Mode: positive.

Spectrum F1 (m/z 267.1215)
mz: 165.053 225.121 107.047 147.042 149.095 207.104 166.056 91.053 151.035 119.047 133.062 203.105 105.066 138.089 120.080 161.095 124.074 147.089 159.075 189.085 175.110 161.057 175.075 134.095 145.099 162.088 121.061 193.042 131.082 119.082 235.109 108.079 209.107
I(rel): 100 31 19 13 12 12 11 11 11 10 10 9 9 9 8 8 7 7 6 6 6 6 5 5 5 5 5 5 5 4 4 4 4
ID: C14H19O5+; most likely C14H18O5 as [M+H]+. No structure assigned. Retention time: 3.5 min.
Annotated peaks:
- 91.053: C7H7+
- 107.047: C7H7O+
- 119.047: C8H7O+
- 133.062: C9H9O+
- 145.099: C11H13+
- 147.042: C9H7O2+
- 149.095: C10H13O+
- 161.057: C10H9O2+
- 161.095: C11H13O+
- 165.053: C9H9O3+
- 175.110: C12H15O+
- 203.105: C13H15O2+

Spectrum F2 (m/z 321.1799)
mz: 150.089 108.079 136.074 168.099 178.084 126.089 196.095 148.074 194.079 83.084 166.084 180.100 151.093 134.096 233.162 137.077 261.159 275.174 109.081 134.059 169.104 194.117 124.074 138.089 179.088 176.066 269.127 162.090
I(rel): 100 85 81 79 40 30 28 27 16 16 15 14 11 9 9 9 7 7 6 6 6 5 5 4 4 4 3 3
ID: C17H25N2O4+; most likely C17H24N2O4 as [M+H]+. No structure assigned. This scan alone may not settle the call. Retention time: 3.5 min.
Annotated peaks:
- 83.084: C6H11+
- 108.079: C7H10N+
- 124.074: C7H10NO+
- 126.089: C7H12NO+
- 134.059: C8H8NO+
- 134.096: C9H12N+
- 136.074: C8H10NO+
- 138.089: C8H12NO+
- 148.074: C9H10NO+
- 150.089: C9H12NO+
- 166.084: C9H12NO2+
- 168.099: C9H14NO2+
- 178.084: C10H12NO2+
- 180.100: C10H14NO2+
- 194.079: C10H12NO3+
- 194.117: C11H16NO2+
- 196.095: C10H14NO3+
- 233.162: C14H21N2O+
- 261.159: C15H21N2O2+
- 275.174: C16H23N2O2+

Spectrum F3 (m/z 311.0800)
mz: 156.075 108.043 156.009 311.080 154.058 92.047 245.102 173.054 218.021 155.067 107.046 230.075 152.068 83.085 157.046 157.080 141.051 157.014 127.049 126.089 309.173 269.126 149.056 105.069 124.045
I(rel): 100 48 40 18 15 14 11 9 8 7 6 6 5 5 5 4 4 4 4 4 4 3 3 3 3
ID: [M+H]+ of C12H14N4O4S, probably Sulfadimethoxine, COc1cc(NS(=O)(=O)c2ccc(N)cc2)nc(OC)n1. Class: Benzene and substituted derivatives. Retention time: 3.6 min.
Candidates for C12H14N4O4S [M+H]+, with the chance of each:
- 76% Sulfadimethoxine, COc1cc(NS(=O)(=O)c2ccc(N)cc2)nc(OC)n1
- 9% sulphamoprine, COc1cc(OC)nc(NS(=O)(=O)c2ccc(N)cc2)n1
- 5% Sulfadoxine, COc1ncnc(NS(=O)(=O)c2ccc(N)cc2)c1OC
- 10% none of these
Annotated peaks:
- 83.085: C6H11+
- 92.047: C6H6N+
- 108.043: C6H6NO+
- 126.089: C7H12NO+
- 127.049: C5H7N2O2+
- 152.068: C8H10NO2+
- 154.058: C6H8N3O2+
- 156.009: C6H6NO2S+
- 156.075: C6H10N3O2+
- 173.054: C6H9N2O4+
- 218.021: C6H8N3O4S+
- 245.102: C12H13N4O2+
- 311.080: C12H15N4O4S+ precursor

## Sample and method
Species: Homo sapiens
MS platform: maXis
Study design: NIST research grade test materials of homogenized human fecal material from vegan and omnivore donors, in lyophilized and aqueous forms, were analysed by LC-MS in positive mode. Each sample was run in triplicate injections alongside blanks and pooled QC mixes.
Preparation in this study: Fecal reference materials analysed by LC-QTOF (maXis) in positive polarity; blanks and pooled QC mix injected between sample batches.
Material: homogenized human fecal material
Method: positive polarity, maXis Q-TOF
Data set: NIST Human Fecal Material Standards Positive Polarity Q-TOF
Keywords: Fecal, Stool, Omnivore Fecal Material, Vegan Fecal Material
